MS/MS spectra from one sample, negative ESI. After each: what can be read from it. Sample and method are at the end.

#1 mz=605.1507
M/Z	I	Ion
605.150	58	C28H29O15- precursor
587.139	13
349.092	16
255.051	23	C11H11O7-
193.050	11	C10H9O4-
173.045	20	C7H9O5-
165.040	100	C5H9O6-
149.060	19	C9H9O2-
149.045	20	C5H9O5-
130.999	16	C4H3O5-
123.045	25	C7H7O2-
87.009	81	C3H3O3-
75.009	44	C2H3O3-
59.014	25	C2H3O2-
Interpretation: Ion C28H29O15-, likely [M-H]- of C28H30O15; structure open. Energy setting: 27.5.

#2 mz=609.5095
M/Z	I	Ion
280.237	7
279.233	100	C18H31O2-
Interpretation: Tentative composition C37H69O6-. Energy setting: 27.5.

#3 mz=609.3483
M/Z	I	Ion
609.354	20	C29H53O13- precursor
565.357	8
523.348	21	C26H51O10- loss of C3H2O3
506.340	11
505.337	100	C26H49O9-
361.296	9	C20H41O5-
359.280	10	C20H39O5-
113.025	12	C5H5O3-
101.024	10	C4H5O3-
85.030	15	C4H5O2-
73.029	7	C3H5O2-
71.014	19	C3H3O2-
61.988	8
59.014	65	C2H3O2-
Interpretation: Ion C29H53O13-, likely [M-H]- of C29H54O13; structure open. Energy setting: 27.5.

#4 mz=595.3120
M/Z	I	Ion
595.311	24	C31H47O11- precursor
389.182	43	C18H29O9-
329.160	33	C16H25O7-
300.028	12	C15H8O7-•
299.150	8	C15H23O6-
271.025	7
251.129	19	C14H19O4-
227.129	100	C12H19O4-
207.139	6	C13H19O2-
183.139	73	C11H19O2-
165.128	50	C11H17O-
101.024	11	C4H5O3-
71.014	7	C3H3O2-
59.014	18	C2H3O2-
Interpretation: Ion C31H47O11-, likely [M-H]- of C31H48O11; structure open. Energy setting: 27.5.

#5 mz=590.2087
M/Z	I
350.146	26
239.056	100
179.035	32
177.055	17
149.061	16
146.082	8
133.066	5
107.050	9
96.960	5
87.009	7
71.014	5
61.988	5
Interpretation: Candidate ion formulas, none certain: C25H36NO15- (96% of fragment height). Top candidate: [M-H]- of C25H37NO15. Assuming C25H36NO15-: peaks explained: 350.146 C14H24NO9-, 239.056 C11H11O6-, 179.035 C9H7O4-, 177.055 C10H9O3-, 149.061 C9H9O2-, 146.082 C6H12NO3-, 133.066 C9H9O-, 107.050 C7H7O-, 87.009 C3H3O3-, 71.014 C3H3O2-. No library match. Energy setting: 27.5.

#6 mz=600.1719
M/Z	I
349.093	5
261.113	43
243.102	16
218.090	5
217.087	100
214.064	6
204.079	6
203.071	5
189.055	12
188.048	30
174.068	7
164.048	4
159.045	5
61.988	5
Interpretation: Candidate ion formulas, none certain: C29H30NO13- (96% of fragment height). Top candidate: [M-H]- of C29H31NO13. Assuming C29H30NO13-: main product ions: 349.093 C17H17O8-, 261.113 C15H17O4-, 243.102 C15H15O3-, 217.087 C13H13O3-, 203.071 C12H11O3-, 189.055 C11H9O3-, 159.045 C10H7O2-. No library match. Energy setting: 27.5.

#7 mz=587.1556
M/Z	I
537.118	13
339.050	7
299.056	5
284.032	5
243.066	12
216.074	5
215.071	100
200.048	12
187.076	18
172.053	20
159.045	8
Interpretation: Candidate ion formulas, none certain: C24H31N2O13S- (93% of fragment height). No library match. Energy setting: 27.5.

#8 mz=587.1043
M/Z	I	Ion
587.101	26	C27H23O15- precursor
351.050	12
325.071	33	C18H13O6-
281.082	100	C17H13O4-
265.051	25	C16H9O4-
263.071	10	C17H11O3-
227.035	21	C13H7O4-
191.056	29	C7H11O6-
173.045	41	C7H9O5-
96.960	14
93.035	14	C6H5O-
87.009	10	C3H3O3-
85.029	8	C4H5O2-
61.988	10
Interpretation: Tentative composition C27H23O15-. Energy setting: 27.5.

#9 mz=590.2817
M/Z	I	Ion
528.290	9
527.286	100
516.310	11
279.232	33	C18H31O2-
277.217	37	C18H29O2-
121.030	6	C7H5O2-
113.025	19	C5H5O3-
87.009	4	C3H3O3-
85.030	12	C4H5O2-
75.009	31	C2H3O3-
72.993	5	C2HO3-
71.014	14	C3H3O2-
61.988	78
59.014	19	C2H3O2-
Interpretation: Tentative composition C27H44NO13-. Energy setting: 27.5.

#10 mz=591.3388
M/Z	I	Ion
505.338	22	C26H49O9- loss of C3H2O3
488.331	5
487.327	54	C26H47O8-
161.046	6	C6H9O5-
121.030	7	C7H5O2-
113.024	13	C5H5O3-
101.024	12	C4H5O3-
99.009	5	C4H3O3-
89.024	5	C3H5O3-
87.009	12	C3H3O3-
85.029	13	C4H5O2-
73.029	7	C3H5O2-
71.014	21	C3H3O2-
59.014	100	C2H3O2-
Interpretation: Ion C29H51O12-, likely [M-H]- of C29H52O12; structure open. Energy setting: 27.5.

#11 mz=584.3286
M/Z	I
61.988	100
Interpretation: Candidate ion formulas, none certain: C26H50NO13- (86% of fragment height). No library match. Energy setting: 27.5.

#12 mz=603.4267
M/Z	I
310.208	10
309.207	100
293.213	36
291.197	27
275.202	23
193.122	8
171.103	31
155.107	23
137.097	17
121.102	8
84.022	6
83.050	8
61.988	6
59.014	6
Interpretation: Low-mass fragments fit 171.103 C9H15O3-, 137.097 C9H13O-, 121.102 C9H13-, 83.050 C5H7O-, 59.014 C2H3O2-. Formula: undetermined. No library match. Energy setting: 27.5.

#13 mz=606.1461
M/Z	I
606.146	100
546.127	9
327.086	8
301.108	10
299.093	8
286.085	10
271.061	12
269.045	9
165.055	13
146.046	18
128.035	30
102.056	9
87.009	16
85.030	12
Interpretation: Losses from the precursor: C2H4O2 to 546.127. Low-mass fragments fit 146.046 C5H8NO4-, 128.035 C5H6NO3-, 102.056 C4H8NO2-, 87.009 C3H3O3-, 85.030 C4H5O2-. Formula: undetermined. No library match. Energy setting: 27.5.

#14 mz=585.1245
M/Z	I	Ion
585.125	38	C28H25O14- precursor
567.114	72	C28H23O13- loss of H2O
444.069	19	C21H16O11-•
338.043	12	C18H10O7-•
269.081	15
268.073	17
267.066	36	C16H11O4-
237.039	19
219.030	23	C11H7O5-
175.040	22	C10H7O3-
149.061	24	C9H9O2-
147.045	14	C9H7O2-
87.009	100	C3H3O3-
61.988	45
Interpretation: Tentative composition C28H25O14-. Energy setting: 27.5.

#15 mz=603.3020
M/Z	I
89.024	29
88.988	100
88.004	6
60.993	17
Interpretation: Low-mass fragments fit 89.024 C3H5O3-. Often a marker: 89.024 (lactate); isomers are possible. Candidate ion formulas, none certain: C34H43N4O4S- (80% of fragment height). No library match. Energy setting: 27.5.

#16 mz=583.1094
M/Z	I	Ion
583.108	40	C28H23O14- precursor
565.100	16	C28H21O13- loss of H2O
539.118	67
495.130	27	C26H23O10- loss of C2O4
451.144	18
433.132	16	C25H21O7-
407.156	19
363.124	28	C22H19O5-
345.113	16	C22H17O4-
335.128	19
263.072	16	C17H11O3-
87.009	100	C3H3O3-
61.988	33
59.014	16	C2H3O2-
Interpretation: Tentative composition C28H23O14-. Energy setting: 27.5.

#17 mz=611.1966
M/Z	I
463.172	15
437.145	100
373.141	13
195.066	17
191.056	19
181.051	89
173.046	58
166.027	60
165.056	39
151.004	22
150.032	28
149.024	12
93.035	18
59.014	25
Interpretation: Low-mass fragments fit 93.035 C6H5O-, 59.014 C2H3O2-. Often a marker: 93.035 (phenolate); isomers are possible. Formula: undetermined. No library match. Energy setting: 27.5.

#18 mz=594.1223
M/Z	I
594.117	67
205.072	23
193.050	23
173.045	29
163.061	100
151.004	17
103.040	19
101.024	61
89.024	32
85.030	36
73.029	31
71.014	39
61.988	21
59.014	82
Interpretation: Low-mass fragments fit 103.040 C4H7O3-, 101.024 C4H5O3-, 89.024 C3H5O3-, 85.030 C4H5O2-, 73.029 C3H5O2-, 71.014 C3H3O2-, 59.014 C2H3O2-. Often a marker: 89.024 (lactate); isomers are possible. Formula: undetermined. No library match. Energy setting: 27.5.

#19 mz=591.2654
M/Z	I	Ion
591.263	5	C27H43O14- precursor
517.149	5
387.145	6
151.040	4	C8H7O3-
149.045	100	C5H9O5-
131.035	8	C5H7O4-
101.024	10	C4H5O3-
89.024	25	C3H5O3-
73.029	14	C3H5O2-
71.014	12	C3H3O2-
59.014	35	C2H3O2-
Interpretation: Tentative composition C27H43O14-. Energy setting: 27.5.

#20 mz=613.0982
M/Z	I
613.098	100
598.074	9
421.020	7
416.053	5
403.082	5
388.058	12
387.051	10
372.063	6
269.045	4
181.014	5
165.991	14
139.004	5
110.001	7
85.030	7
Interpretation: Candidate ion formulas, none certain: C32H21O13- (92% of fragment height). Top candidate: [M-H]- of C32H22O13. Assuming C32H21O13-: main product ions: 403.082 C23H15O7-, 181.014 C8H5O5-, 85.030 C4H5O2-. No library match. Energy setting: 27.5.

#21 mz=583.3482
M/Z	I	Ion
583.348	100	C31H51O10- precursor
227.129	5	C12H19O4-
209.118	5	C12H17O3-
197.155	13	C12H21O2-
183.139	44	C11H19O2-
165.128	54	C11H17O-
113.025	3	C5H5O3-
111.082	8	C7H11O-
101.024	6	C4H5O3-
89.024	8	C3H5O3-
85.030	3	C4H5O2-
71.014	12	C3H3O2-
59.014	17	C2H3O2-
57.034	3	C3H5O-
Interpretation: Ion C31H51O10-, likely [M-H]- of C31H52O10; structure open. Energy setting: 27.5.

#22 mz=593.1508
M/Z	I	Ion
300.059	6
299.056	100	C16H11O6-
285.035	6
284.032	96	C15H8O6-•
240.043	8
Interpretation: Likely 3'-Methoxyapiin, COc1cc(-c2cc(=O)c3c(O)cc(OC4OC(CO)C(O)C(O)C4OC4OCC(O)(CO)C4O)cc3o2)ccc1O or a close isomer (C27H30O15, [M-H]-). Energy setting: 27.5.

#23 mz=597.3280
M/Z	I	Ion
597.328	100	C31H49O11- precursor
227.129	5	C12H19O4-
197.154	17	C12H21O2-
189.129	4	C13H17O-
184.142	3
183.139	64	C11H19O2-
165.128	11	C11H17O-
125.024	10	C6H5O3-
113.024	5	C5H5O3-
101.024	6	C4H5O3-
89.024	7	C3H5O3-
85.029	5	C4H5O2-
71.014	15	C3H3O2-
59.014	19	C2H3O2-
Interpretation: Tentative composition C31H49O11-. Energy setting: 27.5.

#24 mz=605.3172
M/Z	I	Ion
519.318	22	C26H47O10- loss of C3H2O3
501.307	95	C26H45O9-
408.069	20
376.080	48
165.040	54	C5H9O6-
130.999	22	C4H3O5-
113.024	21	C5H5O3-
101.024	20	C4H5O3-
89.024	13	C3H5O3-
87.009	77	C3H3O3-
85.030	26	C4H5O2-
75.009	21	C2H3O3-
71.014	38	C3H3O2-
59.014	100	C2H3O2-
Interpretation: Ion C29H49O13-, likely [M-H]- of C29H50O13; structure open. Energy setting: 27.5.

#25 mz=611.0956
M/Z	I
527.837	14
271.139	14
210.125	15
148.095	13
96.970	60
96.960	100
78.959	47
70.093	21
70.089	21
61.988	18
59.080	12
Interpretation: Reads as inorganic or metal-containing ion. Energy setting: 27.5.

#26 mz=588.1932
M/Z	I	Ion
350.145	14	C14H24NO9-
237.040	76	C11H9O6-
193.050	39	C10H9O4-
149.061	100	C9H9O2-
148.053	6
147.045	5	C9H7O2-
146.082	5	C6H12NO3-
Interpretation: Tentative composition C25H34NO15-. Energy setting: 27.5.

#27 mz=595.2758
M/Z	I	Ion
595.275	100	C30H43O12- precursor
301.033	9
300.027	56	C15H8O7-•
271.024	31
255.030	12
223.063	8	C11H11O5-
205.051	56	C11H9O4-
190.027	56	C10H6O4-•
175.003	20
164.048	8	C9H8O3-•
149.024	9	C8H5O3-
85.029	13	C4H5O2-
71.014	6	C3H3O2-
59.014	8	C2H3O2-
Interpretation: [M-H]- of C30H44O12; a weak lead is COc1cc(C=CC(=O)OCC2OC(OC3CC(C)C(O)(C=CC(C)O)C(C)(C)C3)C(O)C(O)C2O)cc(OC)c1O or something close to it. Energy setting: 27.5.
Candidates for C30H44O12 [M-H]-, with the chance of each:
COc1cc(C=CC(=O)OCC2OC(OC3CC(C)C(O)(C=CC(C)O)C(C)(C)C3)C(O)C(O)C2O)cc(OC)c1O (0.44)
other (0.56)

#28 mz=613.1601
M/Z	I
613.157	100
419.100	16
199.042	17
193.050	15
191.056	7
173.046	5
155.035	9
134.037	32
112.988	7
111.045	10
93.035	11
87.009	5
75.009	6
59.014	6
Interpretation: Low-mass fragments fit 111.045 C6H7O2-, 93.035 C6H5O-, 87.009 C3H3O3-, 75.009 C2H3O3-, 59.014 C2H3O2-. Often a marker: 93.035 (phenolate); isomers are possible. Formula: undetermined. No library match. Energy setting: 27.5.

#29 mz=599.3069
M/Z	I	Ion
599.308	15	C30H47O12- precursor
389.181	11	C18H29O9-
371.171	35	C18H27O8-
293.139	32	C16H21O5-
275.129	7	C16H19O4-
269.139	9
265.144	5	C15H21O4-
251.128	10
227.129	100	C12H19O4-
209.118	6	C12H17O3-
183.139	89	C11H19O2-
165.128	48	C11H17O-
88.988	5	C2HO4-
59.014	6	C2H3O2-
Interpretation: Tentative composition C30H47O12-. Energy setting: 27.5.
